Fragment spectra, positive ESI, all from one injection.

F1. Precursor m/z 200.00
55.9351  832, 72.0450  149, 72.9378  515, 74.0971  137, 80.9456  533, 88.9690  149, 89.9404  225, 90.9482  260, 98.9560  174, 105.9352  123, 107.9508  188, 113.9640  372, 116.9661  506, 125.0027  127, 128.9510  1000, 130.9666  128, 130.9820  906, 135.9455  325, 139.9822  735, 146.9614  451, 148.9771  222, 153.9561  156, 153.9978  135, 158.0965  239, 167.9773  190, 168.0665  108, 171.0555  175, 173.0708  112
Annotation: Likely inorganic or metal-containing ion. Confidence 0.80. Observed at 196 s.

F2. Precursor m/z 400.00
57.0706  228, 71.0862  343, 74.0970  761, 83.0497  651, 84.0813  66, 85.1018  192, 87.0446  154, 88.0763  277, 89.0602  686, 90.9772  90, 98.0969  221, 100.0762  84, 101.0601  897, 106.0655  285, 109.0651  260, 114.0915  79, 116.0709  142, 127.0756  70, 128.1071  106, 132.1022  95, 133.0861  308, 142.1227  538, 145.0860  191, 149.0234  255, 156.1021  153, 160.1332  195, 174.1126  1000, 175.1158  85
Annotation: Fragments with one fitting formula: 174.1126 C8H16NO3+, 160.1332 C8H18NO2+, 156.1021 C8H14NO2+, 145.0860 C7H13O3+, 142.1227 C8H16NO+, 133.0861 C6H13O3+, 132.1022 C6H14NO2+, 128.1071 C7H14NO+, 127.0756 C7H11O2+, 116.0709 C5H10NO2+, 114.0915 C6H12NO+, 109.0651 C7H9O+, 106.0655 C7H8N+, 101.0601 C5H9O2+, 100.0762 C5H10NO+, 98.0969 C6H12N+, 89.0602 C4H9O2+, 88.0763 C4H10NO+, 87.0446 C4H7O2+, 85.1018 C6H13+, 84.0813 C5H10N+, 83.0497 C5H7O+, 74.0970 C4H12N+, 71.0862 C5H11+. Often a marker: 133.0861 (polyethylene glycol unit), 89.0602 (polyethylene glycol unit); isomers are possible. No formula scored well. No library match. Observed at 201 s.

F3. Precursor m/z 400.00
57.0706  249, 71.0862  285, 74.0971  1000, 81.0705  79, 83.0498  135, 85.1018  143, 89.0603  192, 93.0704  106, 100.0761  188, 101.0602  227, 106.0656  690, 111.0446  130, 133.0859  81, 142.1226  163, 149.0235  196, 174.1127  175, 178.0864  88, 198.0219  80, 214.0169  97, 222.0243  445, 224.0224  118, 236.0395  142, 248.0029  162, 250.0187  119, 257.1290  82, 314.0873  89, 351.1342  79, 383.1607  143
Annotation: Fragments with one fitting formula: 174.1127 C8H16NO3+, 142.1226 C8H16NO+, 133.0859 C6H13O3+, 111.0446 C6H7O2+, 106.0656 C7H8N+, 101.0602 C5H9O2+, 100.0761 C5H10NO+, 93.0704 C7H9+, 89.0603 C4H9O2+, 85.1018 C6H13+, 83.0498 C5H7O+, 81.0705 C6H9+, 74.0971 C4H12N+, 71.0862 C5H11+. Often a marker: 89.0603 (polyethylene glycol unit); isomers are possible. No formula scored well. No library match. Observed at 197 s.

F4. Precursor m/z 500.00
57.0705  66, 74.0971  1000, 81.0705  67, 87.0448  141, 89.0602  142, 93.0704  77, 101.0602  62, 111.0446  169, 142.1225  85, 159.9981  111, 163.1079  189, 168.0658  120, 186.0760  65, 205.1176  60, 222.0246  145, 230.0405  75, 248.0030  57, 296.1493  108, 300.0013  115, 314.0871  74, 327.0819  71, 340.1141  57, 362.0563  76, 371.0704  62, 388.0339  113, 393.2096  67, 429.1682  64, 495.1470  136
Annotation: Fragments with one fitting formula: 168.0658 C8H10NO3+, 163.1079 C6H15N2O3+, 142.1225 C8H16NO+, 111.0446 C6H7O2+, 101.0602 C5H9O2+, 93.0704 C7H9+, 89.0602 C4H9O2+, 81.0705 C6H9+, 74.0971 C4H12N+. No formula scored well. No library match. Observed at 197 s.

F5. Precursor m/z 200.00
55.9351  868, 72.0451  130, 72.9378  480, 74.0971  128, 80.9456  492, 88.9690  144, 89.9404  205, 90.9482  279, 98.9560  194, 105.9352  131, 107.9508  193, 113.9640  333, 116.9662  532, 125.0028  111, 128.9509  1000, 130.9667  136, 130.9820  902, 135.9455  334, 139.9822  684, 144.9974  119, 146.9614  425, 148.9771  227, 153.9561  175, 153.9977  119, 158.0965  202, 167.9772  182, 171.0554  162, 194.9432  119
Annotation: Likely inorganic or metal-containing ion. Confidence 0.80. Observed at 201 s.

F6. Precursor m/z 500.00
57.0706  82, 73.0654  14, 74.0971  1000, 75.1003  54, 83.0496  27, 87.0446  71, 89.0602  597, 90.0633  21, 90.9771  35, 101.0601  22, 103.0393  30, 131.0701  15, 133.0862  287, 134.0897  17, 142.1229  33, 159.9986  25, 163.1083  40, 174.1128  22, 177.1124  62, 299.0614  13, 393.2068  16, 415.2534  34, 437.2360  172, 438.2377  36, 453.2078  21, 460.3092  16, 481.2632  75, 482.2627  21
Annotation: Fragments with one fitting formula: 133.0862 C6H13O3+, 89.0602 C4H9O2+, 87.0446 C4H7O2+, 74.0971 C4H12N+. Often a marker: 133.0862 (polyethylene glycol unit), 89.0602 (polyethylene glycol unit); isomers are possible. No formula scored well. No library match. Observed at 202 s.

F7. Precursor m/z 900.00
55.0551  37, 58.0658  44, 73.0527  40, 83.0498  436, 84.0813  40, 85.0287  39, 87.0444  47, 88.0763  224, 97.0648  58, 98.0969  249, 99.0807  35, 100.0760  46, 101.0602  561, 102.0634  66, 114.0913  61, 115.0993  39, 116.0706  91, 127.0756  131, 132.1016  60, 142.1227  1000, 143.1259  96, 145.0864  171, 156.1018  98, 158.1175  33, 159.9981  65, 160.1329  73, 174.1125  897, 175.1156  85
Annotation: Fragments with one fitting formula: 174.1125 C8H16NO3+, 156.1018 C8H14NO2+, 145.0864 C7H13O3+, 142.1227 C8H16NO+, 127.0756 C7H11O2+, 116.0706 C5H10NO2+, 114.0913 C6H12NO+, 101.0602 C5H9O2+, 98.0969 C6H12N+, 97.0648 C6H9O+, 88.0763 C4H10NO+, 83.0498 C5H7O+. No formula scored well. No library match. Observed at 203 s.

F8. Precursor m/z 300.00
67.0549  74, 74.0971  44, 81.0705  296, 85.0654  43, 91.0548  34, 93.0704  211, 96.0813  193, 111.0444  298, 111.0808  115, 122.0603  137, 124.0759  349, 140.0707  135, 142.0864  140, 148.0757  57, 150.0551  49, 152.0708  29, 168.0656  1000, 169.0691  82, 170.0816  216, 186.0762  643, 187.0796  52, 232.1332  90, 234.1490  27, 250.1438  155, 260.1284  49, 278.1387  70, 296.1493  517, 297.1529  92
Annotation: Fragments with one fitting formula: 96.0813 C6H10N+, 93.0704 C7H9+, 81.0705 C6H9+. No formula scored well. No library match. Observed at 198 s.

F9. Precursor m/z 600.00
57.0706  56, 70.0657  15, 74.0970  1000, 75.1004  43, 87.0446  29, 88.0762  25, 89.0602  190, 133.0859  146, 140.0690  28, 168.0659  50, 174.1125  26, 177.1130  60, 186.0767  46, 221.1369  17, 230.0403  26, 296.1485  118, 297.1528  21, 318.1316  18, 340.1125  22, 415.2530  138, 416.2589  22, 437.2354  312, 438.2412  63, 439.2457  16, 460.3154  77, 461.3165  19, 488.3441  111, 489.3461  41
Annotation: Fragments with one fitting formula: 133.0859 C6H13O3+, 89.0602 C4H9O2+, 74.0970 C4H12N+. Often a marker: 89.0602 (polyethylene glycol unit); isomers are possible. No formula scored well. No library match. Observed at 199 s.

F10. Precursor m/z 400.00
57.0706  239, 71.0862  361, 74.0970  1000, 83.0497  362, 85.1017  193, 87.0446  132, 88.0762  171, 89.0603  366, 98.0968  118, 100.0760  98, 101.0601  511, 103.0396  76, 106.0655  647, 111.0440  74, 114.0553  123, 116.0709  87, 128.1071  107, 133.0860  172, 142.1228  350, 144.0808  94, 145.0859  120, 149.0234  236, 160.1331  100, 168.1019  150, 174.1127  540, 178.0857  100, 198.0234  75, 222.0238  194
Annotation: Fragments with one fitting formula: 174.1127 C8H16NO3+, 160.1331 C8H18NO2+, 145.0859 C7H13O3+, 144.0808 C10H10N+, 142.1228 C8H16NO+, 133.0860 C6H13O3+, 128.1071 C7H14NO+, 116.0709 C5H10NO2+, 114.0553 C5H8NO2+, 111.0440 C6H7O2+, 106.0655 C7H8N+, 103.0396 C4H7O3+, 101.0601 C5H9O2+, 100.0760 C5H10NO+, 98.0968 C6H12N+, 89.0603 C4H9O2+, 88.0762 C4H10NO+, 87.0446 C4H7O2+, 85.1017 C6H13+, 83.0497 C5H7O+, 74.0970 C4H12N+, 71.0862 C5H11+. Often a marker: 133.0860 (polyethylene glycol unit), 89.0603 (polyethylene glycol unit); isomers are possible. No formula scored well. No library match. Observed at 199 s.

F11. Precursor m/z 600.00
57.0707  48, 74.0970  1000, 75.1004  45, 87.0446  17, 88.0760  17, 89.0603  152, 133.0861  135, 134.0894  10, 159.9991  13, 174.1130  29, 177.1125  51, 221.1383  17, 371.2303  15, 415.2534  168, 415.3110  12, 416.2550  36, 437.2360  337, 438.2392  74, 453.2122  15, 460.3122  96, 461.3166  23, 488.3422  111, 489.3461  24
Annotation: Fragments with one fitting formula: 133.0861 C6H13O3+, 89.0603 C4H9O2+, 74.0970 C4H12N+. Often a marker: 89.0603 (polyethylene glycol unit); isomers are possible. No formula scored well. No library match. Observed at 202 s.

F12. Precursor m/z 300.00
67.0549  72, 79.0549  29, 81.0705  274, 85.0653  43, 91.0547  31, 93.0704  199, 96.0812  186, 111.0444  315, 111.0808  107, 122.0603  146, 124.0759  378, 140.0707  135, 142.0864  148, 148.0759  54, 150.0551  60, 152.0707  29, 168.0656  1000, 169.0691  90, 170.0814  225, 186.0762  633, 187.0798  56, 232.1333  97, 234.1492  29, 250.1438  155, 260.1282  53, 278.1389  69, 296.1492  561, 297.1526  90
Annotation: Fragments with one fitting formula: 96.0812 C6H10N+, 93.0704 C7H9+, 81.0705 C6H9+. No formula scored well. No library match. Observed at 196 s.

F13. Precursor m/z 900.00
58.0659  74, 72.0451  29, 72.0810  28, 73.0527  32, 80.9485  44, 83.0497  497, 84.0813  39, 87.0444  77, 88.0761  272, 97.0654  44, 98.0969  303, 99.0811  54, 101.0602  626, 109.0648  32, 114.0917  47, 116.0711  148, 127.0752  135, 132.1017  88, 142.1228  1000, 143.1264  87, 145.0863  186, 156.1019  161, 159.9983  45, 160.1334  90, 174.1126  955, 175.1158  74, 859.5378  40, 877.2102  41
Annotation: Fragments with one fitting formula: 174.1126 C8H16NO3+, 160.1334 C8H18NO2+, 156.1019 C8H14NO2+, 145.0863 C7H13O3+, 142.1228 C8H16NO+, 132.1017 C6H14NO2+, 127.0752 C7H11O2+, 116.0711 C5H10NO2+, 101.0602 C5H9O2+, 99.0811 C6H11O+, 98.0969 C6H12N+, 88.0761 C4H10NO+, 87.0444 C4H7O2+, 83.0497 C5H7O+. No formula scored well. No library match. Observed at 200 s.

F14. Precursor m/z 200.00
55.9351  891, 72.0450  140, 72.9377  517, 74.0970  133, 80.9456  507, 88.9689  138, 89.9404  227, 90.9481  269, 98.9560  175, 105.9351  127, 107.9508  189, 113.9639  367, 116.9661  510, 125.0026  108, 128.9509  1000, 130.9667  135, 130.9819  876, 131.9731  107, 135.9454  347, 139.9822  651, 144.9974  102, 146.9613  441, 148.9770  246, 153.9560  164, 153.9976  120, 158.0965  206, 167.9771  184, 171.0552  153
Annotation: Likely inorganic or metal-containing ion. Confidence 0.80. Observed at 204 s.

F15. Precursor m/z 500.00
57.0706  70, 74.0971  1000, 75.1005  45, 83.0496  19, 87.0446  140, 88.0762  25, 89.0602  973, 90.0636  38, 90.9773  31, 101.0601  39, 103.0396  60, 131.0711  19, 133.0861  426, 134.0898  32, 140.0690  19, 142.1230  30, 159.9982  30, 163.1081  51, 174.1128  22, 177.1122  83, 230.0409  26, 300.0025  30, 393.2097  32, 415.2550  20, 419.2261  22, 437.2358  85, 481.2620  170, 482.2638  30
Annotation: Fragments with one fitting formula: 163.1081 C6H15N2O3+, 133.0861 C6H13O3+, 103.0396 C4H7O3+, 89.0602 C4H9O2+, 87.0446 C4H7O2+, 74.0971 C4H12N+. Often a marker: 133.0861 (polyethylene glycol unit), 89.0602 (polyethylene glycol unit); isomers are possible. No formula scored well. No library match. Observed at 199 s.

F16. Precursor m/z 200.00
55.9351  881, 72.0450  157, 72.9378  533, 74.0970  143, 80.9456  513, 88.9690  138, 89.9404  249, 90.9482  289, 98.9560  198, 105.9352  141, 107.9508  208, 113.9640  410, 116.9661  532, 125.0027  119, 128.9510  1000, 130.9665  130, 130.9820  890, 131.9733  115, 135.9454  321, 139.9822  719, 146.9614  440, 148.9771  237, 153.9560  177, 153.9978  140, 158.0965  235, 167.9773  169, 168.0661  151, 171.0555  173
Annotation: Likely inorganic or metal-containing ion. Confidence 0.80. Observed at 198 s.

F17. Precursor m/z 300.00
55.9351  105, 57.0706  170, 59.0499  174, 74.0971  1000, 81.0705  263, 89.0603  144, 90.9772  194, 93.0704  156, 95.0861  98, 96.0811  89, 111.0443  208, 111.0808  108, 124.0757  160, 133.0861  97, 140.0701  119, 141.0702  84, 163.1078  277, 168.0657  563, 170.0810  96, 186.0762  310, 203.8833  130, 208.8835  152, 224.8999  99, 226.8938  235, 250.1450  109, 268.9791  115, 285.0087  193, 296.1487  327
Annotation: Fragments with one fitting formula: 96.0811 C6H10N+, 95.0861 C7H11+, 93.0704 C7H9+, 89.0603 C4H9O2+, 81.0705 C6H9+, 74.0971 C4H12N+. No formula scored well. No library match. Observed at 201 s.

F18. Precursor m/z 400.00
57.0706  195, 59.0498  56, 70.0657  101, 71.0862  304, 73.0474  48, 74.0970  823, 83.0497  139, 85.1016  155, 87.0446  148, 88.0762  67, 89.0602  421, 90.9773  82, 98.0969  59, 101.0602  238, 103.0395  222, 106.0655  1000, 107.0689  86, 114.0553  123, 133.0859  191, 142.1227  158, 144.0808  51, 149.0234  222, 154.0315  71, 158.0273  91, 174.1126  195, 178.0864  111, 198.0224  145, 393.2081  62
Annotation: Fragments with one fitting formula: 174.1126 C8H16NO3+, 144.0808 C10H10N+, 142.1227 C8H16NO+, 133.0859 C6H13O3+, 114.0553 C5H8NO2+, 106.0655 C7H8N+, 103.0395 C4H7O3+, 101.0602 C5H9O2+, 98.0969 C6H12N+, 89.0602 C4H9O2+, 88.0762 C4H10NO+, 87.0446 C4H7O2+, 85.1016 C6H13+, 83.0497 C5H7O+, 74.0970 C4H12N+, 71.0862 C5H11+, 70.0657 C4H8N+, 59.0498 C3H7O+. Often a marker: 133.0859 (polyethylene glycol unit), 89.0602 (polyethylene glycol unit); isomers are possible. No formula scored well. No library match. Observed at 194 s.

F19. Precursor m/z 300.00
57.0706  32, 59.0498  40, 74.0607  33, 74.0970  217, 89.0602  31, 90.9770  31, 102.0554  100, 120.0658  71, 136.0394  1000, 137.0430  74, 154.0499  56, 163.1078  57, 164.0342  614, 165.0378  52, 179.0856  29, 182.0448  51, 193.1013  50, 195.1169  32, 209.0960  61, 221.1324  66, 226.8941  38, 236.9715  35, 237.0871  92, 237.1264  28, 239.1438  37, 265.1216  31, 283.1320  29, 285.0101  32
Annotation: Fragments with one fitting formula: 74.0970 C4H12N+. No formula scored well. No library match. Observed at 193 s.

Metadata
MS platform: Q Exactive HF
Preparation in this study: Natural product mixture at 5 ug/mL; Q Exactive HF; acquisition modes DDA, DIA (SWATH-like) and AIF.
Dose: 5 ug/mL
Material: mixture of natural product standards
Method: data-independent acquisition (DIA/SWATH), Q Exactive HF
Run type: standard
Title: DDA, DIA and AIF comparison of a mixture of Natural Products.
Tags: DDA MS/MS, DIA, AIF, Natural Products
MassIVE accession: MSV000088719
